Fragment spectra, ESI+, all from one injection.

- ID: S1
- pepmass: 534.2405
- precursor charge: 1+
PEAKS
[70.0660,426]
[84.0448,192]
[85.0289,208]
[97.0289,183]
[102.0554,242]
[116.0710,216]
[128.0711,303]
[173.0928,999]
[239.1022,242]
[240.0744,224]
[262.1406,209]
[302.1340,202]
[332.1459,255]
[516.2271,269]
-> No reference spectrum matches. Ranked ion formulas (unconfirmed): C21H36N5O11+, score 0.16. Low-mass fragments fit 173.0928 C7H13N2O3+, 128.0711 C6H10NO2+, 116.0710 C5H10NO2+, 102.0554 C4H8NO2+, 97.0289 C5H5O2+, 85.0289 C4H5O2+, 84.0448 C4H6NO+, 70.0660 C4H8N+. Often a marker: 84.0448 (glutamate or glutamine fragment), 70.0660 (proline immonium); isomers are possible. Retention 5.1 min.

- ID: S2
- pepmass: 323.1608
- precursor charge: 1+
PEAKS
[67.0551,39] = C5H7+
[70.0659,66] = C4H8N+
[95.0499,154] = C6H7O+
[123.0446,215] = C7H7O2+
[123.0921,71] = C7H11N2+
[135.0923,36] = C8H11N2+ loss of C8H12O5
[165.1028,237] = C9H13N2O+ loss of C7H10O4
[183.1134,824] = C9H15N2O2+ loss of C7H8O3
[197.1287,40] = C10H17N2O2+ loss of C6H6O3
[259.1374,56]
[305.1149,89]
[305.1456,37]
[323.1618,999] = C16H23N2O5+ (precursor)
-> Ion formula probably C16H23N2O5+. This scan alone may not settle the call. (p = 0.53). Retention 5.1 min.

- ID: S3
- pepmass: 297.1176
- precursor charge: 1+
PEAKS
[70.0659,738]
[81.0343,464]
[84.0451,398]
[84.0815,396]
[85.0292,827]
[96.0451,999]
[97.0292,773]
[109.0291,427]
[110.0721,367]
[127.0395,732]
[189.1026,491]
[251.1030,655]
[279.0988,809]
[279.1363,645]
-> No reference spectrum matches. No confident formula. Low-mass fragments fit 127.0395 C6H7O3+, 110.0721 C5H8N3+, 109.0291 C6H5O2+, 97.0292 C5H5O2+, 96.0451 C5H6NO+, 85.0292 C4H5O2+, 84.0815 C5H10N+, 84.0451 C4H6NO+, 81.0343 C5H5O+, 70.0659 C4H8N+. Often a marker: 110.0721 (histidine immonium), 84.0815 (lysine or pipecolate immonium), 84.0451 (glutamate or glutamine fragment); isomers are possible. Retention 5.2 min.

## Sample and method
Source given for the study: cereal vinegar sediment (food)
Mass spectrometer: Q Exactive HF-X
Preparation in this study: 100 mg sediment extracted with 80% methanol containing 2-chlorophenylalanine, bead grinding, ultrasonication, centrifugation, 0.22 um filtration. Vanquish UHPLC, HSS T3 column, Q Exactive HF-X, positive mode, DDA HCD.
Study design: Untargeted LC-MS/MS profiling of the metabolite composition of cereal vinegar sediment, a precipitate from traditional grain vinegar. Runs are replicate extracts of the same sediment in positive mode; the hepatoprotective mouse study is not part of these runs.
Material: cereal vinegar sediment
Extract: 80% methanol
Method: positive mode, HSS T3, Q Exactive HF-X
Data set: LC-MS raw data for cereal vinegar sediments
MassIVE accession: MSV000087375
